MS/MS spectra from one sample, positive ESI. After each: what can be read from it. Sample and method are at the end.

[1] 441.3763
mz 95.0862; rel_int 8389; assignment C7H11+
mz 107.0866; rel_int 6455; assignment C8H11+
mz 109.1024; rel_int 6055; assignment C8H13+
mz 121.1025; rel_int 7437; assignment C9H13+
mz 133.1027; rel_int 6064
mz 135.1183; rel_int 8140; assignment C10H15+
mz 149.1338; rel_int 6924; assignment C11H17+
mz 161.1340; rel_int 9512; assignment C12H17+
mz 163.1499; rel_int 10000
mz 175.1498; rel_int 7549; assignment C13H19+
mz 203.1820; rel_int 9756
mz 215.1822; rel_int 6650
mz 229.1972; rel_int 7622; assignment C17H25+
mz 423.3652; rel_int 6987; assignment C30H47O+ (H2O lost)
Ion formula C30H49O2+; adduct and structure open. Class: Prenol lipids. Confidence 1.00. It comes off at 7.4 min.

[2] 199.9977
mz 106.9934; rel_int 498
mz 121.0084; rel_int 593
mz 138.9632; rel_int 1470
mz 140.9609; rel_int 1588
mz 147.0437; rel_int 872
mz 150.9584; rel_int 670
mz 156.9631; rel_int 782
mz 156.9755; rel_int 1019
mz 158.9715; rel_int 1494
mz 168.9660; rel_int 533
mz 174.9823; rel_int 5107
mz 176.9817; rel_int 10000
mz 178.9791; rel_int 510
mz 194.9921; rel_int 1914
Reads as inorganic or metal-containing ion. Confidence 0.80. It comes off at 4.5 min.

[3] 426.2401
mz 86.0980; rel_int 1498
mz 120.0812; rel_int 10000; assignment C8H10N+
mz 121.0847; rel_int 1406
mz 136.0772; rel_int 1116; assignment C8H10NO+
mz 233.1646; rel_int 820; assignment C14H21N2O+ (C10H11NO3 lost)
mz 393.2135; rel_int 551
[M+H]+ of C24H31N3O4; a weak lead is Leu-Phe-Phe, CC(C)CC(N)C(=O)NC(Cc1ccccc1)C(=O)NC(Cc1ccccc1)C(=O)O or something close to it. Class: Polypeptides. Confidence 0.53. It comes off at 4.2 min.
Structure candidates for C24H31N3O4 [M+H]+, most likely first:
Phe-Leu-Phe, CC(C)CC(NC(=O)C(N)Cc1ccccc1)C(=O)NC(Cc1ccccc1)C(=O)O, p=25%
Leu-Phe-Phe, CC(C)CC(N)C(=O)NC(Cc1ccccc1)C(=O)NC(Cc1ccccc1)C(=O)O, p=14%
Phe-Phe-Leu, CC(C)CC(NC(=O)C(Cc1ccccc1)NC(=O)C(N)Cc1ccccc1)C(=O)O, p=4%
Phe-Ile-Phe, CCC(C)C(NC(=O)C(N)Cc1ccccc1)C(=O)NC(Cc1ccccc1)C(=O)O, p=3%
something else, p=54%

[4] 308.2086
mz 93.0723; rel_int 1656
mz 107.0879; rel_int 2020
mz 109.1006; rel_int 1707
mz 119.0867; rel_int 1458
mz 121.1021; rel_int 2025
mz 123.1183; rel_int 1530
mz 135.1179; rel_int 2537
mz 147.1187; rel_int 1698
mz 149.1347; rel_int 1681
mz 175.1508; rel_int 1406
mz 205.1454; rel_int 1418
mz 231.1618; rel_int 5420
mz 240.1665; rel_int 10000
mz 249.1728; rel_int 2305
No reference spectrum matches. No confident formula. It comes off at 7.5 min.

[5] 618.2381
mz 148.0042; rel_int 6465
mz 395.2550; rel_int 5659
mz 475.9937; rel_int 2488
mz 477.9878; rel_int 2228
mz 484.2489; rel_int 8091
mz 485.2510; rel_int 2443
mz 502.2613; rel_int 7773
mz 503.2619; rel_int 2976
mz 520.2701; rel_int 10000; assignment C26H43NNaO6S+ (H2O4S lost)
mz 521.2709; rel_int 3625
mz 522.2497; rel_int 2161; assignment C25H41NNaO7S+ (CH4O3S lost)
mz 538.2792; rel_int 2454; assignment C26H43NaO10+•
mz 540.0062; rel_int 5479
mz 558.0150; rel_int 2137
Best ion formula, uncertain: C26H45NNaO10S2+. Confidence 0.69. It comes off at 4.6 min.
Structure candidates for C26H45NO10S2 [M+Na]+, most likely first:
3-Sulfocholyltaurine, CC(CCC(=O)NCCS(=O)(=O)O)C1CCC2C3C(O)CC4CC(OS(=O)(=O)O)CCC4(C)C3CC(O)C12C, p=20%
something else, p=80%

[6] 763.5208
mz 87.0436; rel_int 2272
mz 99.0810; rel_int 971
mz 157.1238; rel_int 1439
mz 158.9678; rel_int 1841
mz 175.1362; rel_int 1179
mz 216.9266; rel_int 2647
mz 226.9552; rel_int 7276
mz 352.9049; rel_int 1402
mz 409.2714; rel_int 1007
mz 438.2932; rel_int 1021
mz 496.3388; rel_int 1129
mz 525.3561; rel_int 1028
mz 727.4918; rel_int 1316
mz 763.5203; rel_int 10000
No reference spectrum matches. No confident formula. Low-mass fragments fit 157.1238 C9H17O2+, 99.0810 C6H11O+, 87.0436 C4H7O2+. It comes off at 11.3 min.

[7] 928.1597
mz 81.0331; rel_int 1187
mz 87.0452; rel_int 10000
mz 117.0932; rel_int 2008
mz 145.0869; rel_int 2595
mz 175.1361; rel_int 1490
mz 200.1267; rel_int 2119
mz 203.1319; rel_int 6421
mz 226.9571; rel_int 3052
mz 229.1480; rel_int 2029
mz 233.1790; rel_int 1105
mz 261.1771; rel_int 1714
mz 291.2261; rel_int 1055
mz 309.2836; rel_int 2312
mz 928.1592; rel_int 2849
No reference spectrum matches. No confident formula. Low-mass fragments fit 145.0869 C7H13O3+, 87.0452 C4H7O2+. It comes off at 11.0 min.

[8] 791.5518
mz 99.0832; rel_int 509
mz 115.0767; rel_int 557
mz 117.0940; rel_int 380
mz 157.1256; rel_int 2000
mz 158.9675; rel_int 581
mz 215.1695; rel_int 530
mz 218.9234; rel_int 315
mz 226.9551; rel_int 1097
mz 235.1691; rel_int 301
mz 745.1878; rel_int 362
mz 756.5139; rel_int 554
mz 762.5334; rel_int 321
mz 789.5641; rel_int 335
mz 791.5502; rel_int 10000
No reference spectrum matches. No confident formula. Losses from the precursor: H2O + NH3 to 756.5139. Low-mass fragments fit 115.0767 C6H11O2+. It comes off at 10.7 min.

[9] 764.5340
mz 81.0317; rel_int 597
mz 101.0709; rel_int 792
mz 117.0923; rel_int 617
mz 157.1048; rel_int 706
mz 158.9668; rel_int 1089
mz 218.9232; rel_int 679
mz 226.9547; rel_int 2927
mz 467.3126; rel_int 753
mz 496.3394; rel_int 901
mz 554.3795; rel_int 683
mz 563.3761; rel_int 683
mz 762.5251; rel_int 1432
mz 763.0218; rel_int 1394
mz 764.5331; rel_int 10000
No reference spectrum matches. No confident formula. Low-mass fragments fit 117.0923 C6H13O2+, 101.0709 C4H9N2O+. It comes off at 11.6 min.

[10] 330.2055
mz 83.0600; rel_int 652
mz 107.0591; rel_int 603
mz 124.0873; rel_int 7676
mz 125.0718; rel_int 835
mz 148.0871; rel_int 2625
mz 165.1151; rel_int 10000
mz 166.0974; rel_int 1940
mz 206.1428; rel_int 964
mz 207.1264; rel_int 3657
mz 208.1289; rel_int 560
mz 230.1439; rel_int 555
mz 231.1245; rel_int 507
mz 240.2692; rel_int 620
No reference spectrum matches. No confident formula. Low-mass fragments fit 166.0974 C8H12N3O+, 125.0718 C6H9N2O+, 83.0600 C4H7N2+. It comes off at 12.2 min.

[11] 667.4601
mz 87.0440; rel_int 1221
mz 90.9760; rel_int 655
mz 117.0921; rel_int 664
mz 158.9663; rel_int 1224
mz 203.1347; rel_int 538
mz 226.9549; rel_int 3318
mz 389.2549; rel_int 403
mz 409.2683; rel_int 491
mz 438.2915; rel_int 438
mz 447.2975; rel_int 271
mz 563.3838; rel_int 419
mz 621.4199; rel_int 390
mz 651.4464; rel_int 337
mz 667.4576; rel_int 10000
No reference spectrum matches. No confident formula. Losses from the precursor: C2H6O to 621.4199. Low-mass fragments fit 117.0921 C6H13O2+, 87.0440 C4H7O2+. It comes off at 11.4 min.

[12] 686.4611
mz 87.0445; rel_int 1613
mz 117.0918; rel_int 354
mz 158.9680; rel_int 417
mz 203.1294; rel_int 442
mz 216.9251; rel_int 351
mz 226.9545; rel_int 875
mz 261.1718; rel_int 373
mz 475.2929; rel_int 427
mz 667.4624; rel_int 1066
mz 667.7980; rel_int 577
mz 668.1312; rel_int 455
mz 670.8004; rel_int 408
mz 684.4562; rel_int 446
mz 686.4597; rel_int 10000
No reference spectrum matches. No confident formula. Low-mass fragments fit 117.0918 C6H13O2+, 87.0445 C4H7O2+. It comes off at 11.7 min.

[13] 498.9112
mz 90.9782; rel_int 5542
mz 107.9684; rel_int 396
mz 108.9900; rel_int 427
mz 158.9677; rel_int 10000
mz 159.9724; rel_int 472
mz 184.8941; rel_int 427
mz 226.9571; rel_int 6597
Reads as inorganic or metal-containing ion. Confidence 0.80. It comes off at 10.9 min.

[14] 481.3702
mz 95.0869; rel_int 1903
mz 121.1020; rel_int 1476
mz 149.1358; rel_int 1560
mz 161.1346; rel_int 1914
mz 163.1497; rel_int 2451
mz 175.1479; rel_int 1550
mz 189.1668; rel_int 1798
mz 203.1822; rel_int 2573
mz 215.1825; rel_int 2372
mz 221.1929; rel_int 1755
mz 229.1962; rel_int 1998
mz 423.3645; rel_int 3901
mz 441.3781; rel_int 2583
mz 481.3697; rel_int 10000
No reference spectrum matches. No confident formula. Low-mass fragments fit 163.1497 C12H19+, 121.1020 C9H13+, 95.0869 C7H11+. It comes off at 7.5 min.

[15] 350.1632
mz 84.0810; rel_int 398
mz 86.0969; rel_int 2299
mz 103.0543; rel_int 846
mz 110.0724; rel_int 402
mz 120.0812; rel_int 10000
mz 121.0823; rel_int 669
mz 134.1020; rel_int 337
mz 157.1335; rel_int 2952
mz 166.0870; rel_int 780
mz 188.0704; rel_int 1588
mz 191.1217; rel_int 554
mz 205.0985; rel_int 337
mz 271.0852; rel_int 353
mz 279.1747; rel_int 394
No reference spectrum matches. No confident formula. Low-mass fragments fit 120.0812 C8H10N+, 103.0543 C8H7+, 86.0969 C5H12N+. Commonly read as 120.0812 (phenylalanine immonium), 86.0969 (leucine or isoleucine immonium), though other structures fit. It comes off at 3.7 min.

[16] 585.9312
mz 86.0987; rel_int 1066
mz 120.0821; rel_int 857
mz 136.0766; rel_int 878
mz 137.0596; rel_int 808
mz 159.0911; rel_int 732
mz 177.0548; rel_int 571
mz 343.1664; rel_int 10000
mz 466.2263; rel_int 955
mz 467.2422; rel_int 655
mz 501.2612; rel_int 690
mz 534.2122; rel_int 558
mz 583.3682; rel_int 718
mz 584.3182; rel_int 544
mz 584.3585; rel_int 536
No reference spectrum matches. No confident formula. Low-mass fragments fit 136.0766 C8H10NO+, 120.0821 C8H10N+. It comes off at 4.4 min.

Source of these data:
Source: Mus musculus
Acquired on: maXis
Preparation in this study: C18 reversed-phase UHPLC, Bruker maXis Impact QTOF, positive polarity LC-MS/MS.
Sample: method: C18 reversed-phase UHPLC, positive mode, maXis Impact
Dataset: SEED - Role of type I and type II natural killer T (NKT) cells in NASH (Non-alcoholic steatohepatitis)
